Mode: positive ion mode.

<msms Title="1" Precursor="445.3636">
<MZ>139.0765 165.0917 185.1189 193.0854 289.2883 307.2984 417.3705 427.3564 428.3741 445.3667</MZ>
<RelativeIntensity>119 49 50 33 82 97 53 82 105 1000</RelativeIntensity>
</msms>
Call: Tentative composition C29H49O3+. A better scan would help confirm this. Estimated probability 0.52. Retention time: 8.8 min.
Annotated peaks: 139.0765: C8H11O2+ | 165.0917: C10H13O2+ | 193.0854: C11H13O3+ | 289.2883: C21H37+ | 307.2984: C21H39O+ | 427.3564: C29H47O2+ loss of H2O | 445.3667: C29H49O3+ (precursor)

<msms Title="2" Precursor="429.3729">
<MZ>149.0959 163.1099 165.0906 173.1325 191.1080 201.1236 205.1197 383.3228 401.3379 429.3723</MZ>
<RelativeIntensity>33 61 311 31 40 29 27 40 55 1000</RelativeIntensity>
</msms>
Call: Ion formula C29H49O2+; adduct and structure open. A better scan would help confirm this. Estimated probability 0.95. Retention time: 8.6 min.
Annotated peaks: 149.0959: C10H13O+ | 165.0906: C10H13O2+ | 173.1325: C13H17+ | 191.1080: C12H15O2+ | 429.3723: C29H49O2+ (precursor)

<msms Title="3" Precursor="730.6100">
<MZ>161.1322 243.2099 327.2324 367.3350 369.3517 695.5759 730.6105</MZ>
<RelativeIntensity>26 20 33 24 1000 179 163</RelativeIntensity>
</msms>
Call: Likely the lipid CE 22:6;O (C49H76O3, [M+NH4]+). Estimated probability 0.85. Retention time: 9.2 min.
Annotated peaks: 369.3517: C27H45+ | 695.5759: C49H75O2+ loss of H2O + NH3 | 730.6105: C49H80NO3+ (precursor)

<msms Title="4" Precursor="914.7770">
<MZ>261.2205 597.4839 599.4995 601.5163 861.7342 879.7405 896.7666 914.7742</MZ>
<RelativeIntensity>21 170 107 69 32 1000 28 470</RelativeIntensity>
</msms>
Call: Tentative composition C57H104NO7+. Retention time: 9.1 min.
Annotated peaks: 601.5163: C39H69O4+ | 879.7405: C57H99O6+ loss of H2O + NH3 | 914.7742: C57H104NO7+ (precursor)

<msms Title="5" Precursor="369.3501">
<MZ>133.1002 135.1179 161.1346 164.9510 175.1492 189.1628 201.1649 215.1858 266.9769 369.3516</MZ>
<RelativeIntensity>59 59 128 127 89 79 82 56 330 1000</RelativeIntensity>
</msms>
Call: Tentative composition C27H45+. May be an in-source fragment. Retention time: 8.9 min.

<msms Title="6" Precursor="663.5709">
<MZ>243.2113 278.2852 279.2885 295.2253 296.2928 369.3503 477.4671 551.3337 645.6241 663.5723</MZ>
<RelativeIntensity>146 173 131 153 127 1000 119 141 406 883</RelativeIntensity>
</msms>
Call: Ion C45H75O3+, likely [M+H]+ of C45H74O3; structure open. Likely class: Steroids and steroid derivatives. Estimated probability 0.78. Retention time: 8.6 min.
Annotated peaks: 243.2113: C18H27+ | 295.2253: C18H31O3+ | 369.3503: C27H45+ | 477.4671: C32H61O2+ | 663.5723: C45H75O3+ (precursor)

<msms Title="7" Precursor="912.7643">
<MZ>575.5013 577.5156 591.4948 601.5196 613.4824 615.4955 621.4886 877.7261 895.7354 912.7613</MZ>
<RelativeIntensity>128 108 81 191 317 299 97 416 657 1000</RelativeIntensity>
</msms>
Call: Tentative composition C57H102NO7+. Retention time: 9.3 min.
Annotated peaks: 575.5013: C37H67O4+ | 601.5196: C39H69O4+ | 613.4824: C39H65O5+ | 615.4955: C39H67O5+ | 877.7261: C57H97O6+ loss of H2O + NH3 | 895.7354: C57H99O7+ loss of NH3 | 912.7613: C57H102NO7+ (precursor)

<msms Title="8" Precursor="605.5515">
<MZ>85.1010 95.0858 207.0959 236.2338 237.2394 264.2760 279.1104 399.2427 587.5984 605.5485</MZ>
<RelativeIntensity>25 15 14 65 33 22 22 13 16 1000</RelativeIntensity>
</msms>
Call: Tentative composition C39H73O4+. Retention time: 8.6 min.

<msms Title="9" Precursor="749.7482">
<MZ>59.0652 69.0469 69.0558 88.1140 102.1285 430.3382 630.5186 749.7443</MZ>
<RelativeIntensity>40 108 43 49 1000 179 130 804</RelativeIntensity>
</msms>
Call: By mass alone: 102.1285 C6H16N+. Candidate ion formulas, none certain: C48H97N2O3+, score 0.19. Retention time: 8.5 min.

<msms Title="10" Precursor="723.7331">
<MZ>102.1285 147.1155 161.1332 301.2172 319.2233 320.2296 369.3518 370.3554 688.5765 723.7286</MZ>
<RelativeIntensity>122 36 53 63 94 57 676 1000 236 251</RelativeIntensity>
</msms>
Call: By mass alone: 161.1332 C12H17+, 102.1285 C6H16N+. Candidate ion formulas, none certain: C46H95N2O3+, score 0.47. Retention time: 8.5 min.

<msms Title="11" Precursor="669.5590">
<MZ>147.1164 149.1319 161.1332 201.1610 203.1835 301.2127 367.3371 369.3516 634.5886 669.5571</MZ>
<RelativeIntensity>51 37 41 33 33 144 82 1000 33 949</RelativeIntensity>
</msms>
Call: Tentatively CC(C=CC1=C(C)CCCC1(C)C)=CC=CC(C)=CC(=O)OC1CCC2(C)C(=CCC3C2CCC2(C)C(C(C)CCCC(C)C)CCC32)C1 or a related isomer (C47H72O2, [M+H]+). Estimated probability 0.50. Retention time: 9.0 min.
Candidates for C47H72O2 [M+H]+, with the chance of each: CC(C=CC1=C(C)CCCC1(C)C)=CC=CC(C)=CC(=O)OC1CCC2(C)C(=CCC3C2CCC2(C)C(C(C)CCCC(C)C)CCC32)C1: 26% | CC(C=CC1=C(C)CCCC1(C)C)=CC=CC(C)=CC(=O)OC1CCC2(C)C(=CCC3C4CC(C(C)CCCC(C)C)CC4(C)CCC32)C1: 11% | none of these: 63%
Annotated peaks: 147.1164: C11H15+ | 161.1332: C12H17+ | 367.3371: C27H43+ | 369.3516: C27H45+ | 669.5571: C47H73O2+ (precursor)

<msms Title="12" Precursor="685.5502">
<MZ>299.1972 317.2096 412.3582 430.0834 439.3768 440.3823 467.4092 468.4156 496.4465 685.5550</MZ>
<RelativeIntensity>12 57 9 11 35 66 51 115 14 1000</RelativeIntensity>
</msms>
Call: Tentative composition C45H74NaO3+. This ion alone may not settle the call. Retention time: 9.1 min.

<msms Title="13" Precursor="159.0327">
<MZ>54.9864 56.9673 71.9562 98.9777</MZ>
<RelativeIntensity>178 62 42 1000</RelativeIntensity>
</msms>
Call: Likely inorganic or metal-containing ion. Estimated probability 0.80. Retention time: 8.6 min.

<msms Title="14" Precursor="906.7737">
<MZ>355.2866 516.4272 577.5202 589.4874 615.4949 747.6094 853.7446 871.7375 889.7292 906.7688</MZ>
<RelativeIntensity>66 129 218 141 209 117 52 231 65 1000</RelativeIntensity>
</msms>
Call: Losses from the precursor: H2O + NH3 to 871.7375. Retention time: 8.9 min.

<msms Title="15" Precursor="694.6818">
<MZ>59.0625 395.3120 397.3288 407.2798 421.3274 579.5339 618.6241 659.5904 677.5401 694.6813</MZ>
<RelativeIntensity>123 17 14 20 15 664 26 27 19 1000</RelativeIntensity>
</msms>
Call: Likely inorganic or metal-containing ion. Estimated probability 0.80. Retention time: 8.8 min.

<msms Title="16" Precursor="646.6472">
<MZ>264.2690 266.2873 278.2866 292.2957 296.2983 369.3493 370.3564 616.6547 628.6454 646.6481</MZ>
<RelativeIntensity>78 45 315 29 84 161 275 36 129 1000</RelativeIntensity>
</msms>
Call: Tentative composition C43H84NO2+. A better scan would help confirm this. Retention time: 9.1 min.

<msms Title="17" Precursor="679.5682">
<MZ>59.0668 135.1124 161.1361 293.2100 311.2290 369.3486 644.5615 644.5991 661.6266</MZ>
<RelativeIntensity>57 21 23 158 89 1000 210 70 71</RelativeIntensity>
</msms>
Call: Tentative composition C45H75O4+. This ion alone may not settle the call. Retention time: 8.8 min.

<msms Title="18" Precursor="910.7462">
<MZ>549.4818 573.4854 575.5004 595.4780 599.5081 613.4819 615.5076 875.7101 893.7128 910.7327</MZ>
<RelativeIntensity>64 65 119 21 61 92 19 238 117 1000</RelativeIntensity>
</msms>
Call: Ion C57H100NO7+, likely [M+NH4]+ of C57H96O7; structure open. Likely class: Glycerolipids. Estimated probability 0.93. Retention time: 9.0 min.
Annotated peaks: 573.4854: C37H65O4+ | 599.5081: C39H67O4+ | 613.4819: C39H65O5+ | 875.7101: C57H95O6+ loss of H2O + NH3

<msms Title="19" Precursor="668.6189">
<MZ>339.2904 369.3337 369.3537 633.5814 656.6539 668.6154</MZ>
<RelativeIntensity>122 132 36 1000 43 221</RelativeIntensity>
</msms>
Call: Ion C41H82NO5+, likely [M+NH4]+ of C41H78O5; structure open. Likely class: Glycerolipids. A better scan would help confirm this. Estimated probability 0.92. Retention time: 9.0 min.
Annotated peaks: 339.2904: C21H39O3+ | 633.5814: C41H77O4+ loss of H2O + NH3 | 668.6154: C41H82NO5+ (precursor)

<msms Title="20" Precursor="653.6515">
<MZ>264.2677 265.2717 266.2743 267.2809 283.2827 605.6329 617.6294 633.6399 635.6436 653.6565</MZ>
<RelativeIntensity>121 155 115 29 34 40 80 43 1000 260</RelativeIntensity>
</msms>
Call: Losses from the precursor: H2O to 635.6436. Candidate ion formulas, none certain: C41H85N2O3+, score 0.84. If right, neutral C41H84N2O3, [M+H]+. Under C41H85N2O3+: assigned ions: 635.6436 C41H83N2O2+, 605.6329 C40H81N2O+, 264.2677 C18H34N+. Retention time: 9.0 min.

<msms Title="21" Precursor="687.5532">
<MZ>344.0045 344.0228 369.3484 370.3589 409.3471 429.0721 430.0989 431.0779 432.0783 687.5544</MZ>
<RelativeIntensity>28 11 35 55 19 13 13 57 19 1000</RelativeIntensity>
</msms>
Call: Ion formula C41H76NaO6+; adduct and structure open. This ion alone may not settle the call. Retention time: 8.9 min.

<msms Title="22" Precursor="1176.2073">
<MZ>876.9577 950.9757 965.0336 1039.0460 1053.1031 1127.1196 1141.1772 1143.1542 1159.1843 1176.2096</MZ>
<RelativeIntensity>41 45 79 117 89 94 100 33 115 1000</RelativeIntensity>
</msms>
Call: Losses from the precursor: NH3 to 1159.1843, H2O + NH3 to 1141.1772. Retention time: 8.6 min.

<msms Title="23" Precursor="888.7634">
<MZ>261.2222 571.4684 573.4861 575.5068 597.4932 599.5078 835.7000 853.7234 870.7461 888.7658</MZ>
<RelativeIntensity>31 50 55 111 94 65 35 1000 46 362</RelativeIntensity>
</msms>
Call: Tentative composition C55H102NO7+. A better scan would help confirm this. Retention time: 9.0 min.

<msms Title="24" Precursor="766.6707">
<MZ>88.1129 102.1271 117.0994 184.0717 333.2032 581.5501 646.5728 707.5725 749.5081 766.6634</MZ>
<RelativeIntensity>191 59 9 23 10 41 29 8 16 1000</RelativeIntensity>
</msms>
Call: By mass alone: 102.1271 C6H16N+, 88.1129 C5H14N+. Retention time: 8.9 min.

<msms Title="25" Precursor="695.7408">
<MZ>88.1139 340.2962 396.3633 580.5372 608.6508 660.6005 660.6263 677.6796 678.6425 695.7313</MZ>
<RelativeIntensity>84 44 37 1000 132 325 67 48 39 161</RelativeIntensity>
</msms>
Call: Likely inorganic or metal-containing ion. Estimated probability 0.80. Retention time: 9.0 min.

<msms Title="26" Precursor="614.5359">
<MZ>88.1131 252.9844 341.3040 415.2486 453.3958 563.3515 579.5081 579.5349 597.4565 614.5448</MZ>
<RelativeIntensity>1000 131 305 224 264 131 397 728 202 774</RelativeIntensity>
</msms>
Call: Tentative composition C36H72NO6+. Retention time: 9.0 min.

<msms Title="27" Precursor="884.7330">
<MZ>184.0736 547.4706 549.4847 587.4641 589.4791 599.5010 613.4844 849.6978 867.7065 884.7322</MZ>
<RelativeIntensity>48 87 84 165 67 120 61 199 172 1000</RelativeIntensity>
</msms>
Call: Tentative composition C55H98NO7+. Retention time: 8.9 min.
Annotated peaks: 184.0736: C9H12O4+• | 547.4706: C35H63O4+ | 587.4641: C37H63O5+ | 599.5010: C39H67O4+ | 613.4844: C39H65O5+ | 849.6978: C55H93O6+ loss of H2O + NH3 | 867.7065: C55H95O7+ loss of NH3 | 884.7322: C55H98NO7+ (precursor)

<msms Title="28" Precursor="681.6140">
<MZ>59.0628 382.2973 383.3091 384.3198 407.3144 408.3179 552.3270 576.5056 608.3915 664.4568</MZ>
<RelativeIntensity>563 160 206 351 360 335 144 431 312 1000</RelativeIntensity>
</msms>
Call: Ion formula C41H81N2O5+; adduct and structure open. This ion alone may not settle the call. Retention time: 8.5 min.

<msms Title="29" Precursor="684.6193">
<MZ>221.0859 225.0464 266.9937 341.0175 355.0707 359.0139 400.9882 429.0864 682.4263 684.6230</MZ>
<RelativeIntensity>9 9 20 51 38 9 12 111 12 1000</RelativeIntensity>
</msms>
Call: Likely siloxane background ion. Estimated probability 0.95. Retention time: 8.7 min.

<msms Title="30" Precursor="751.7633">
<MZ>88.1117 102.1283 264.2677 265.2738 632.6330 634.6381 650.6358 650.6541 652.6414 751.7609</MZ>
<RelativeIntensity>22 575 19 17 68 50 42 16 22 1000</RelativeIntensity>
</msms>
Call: By mass alone: 102.1283 C6H16N+. Candidate ion formulas, none certain: C48H99N2O3+, score 0.33. Retention time: 8.9 min.

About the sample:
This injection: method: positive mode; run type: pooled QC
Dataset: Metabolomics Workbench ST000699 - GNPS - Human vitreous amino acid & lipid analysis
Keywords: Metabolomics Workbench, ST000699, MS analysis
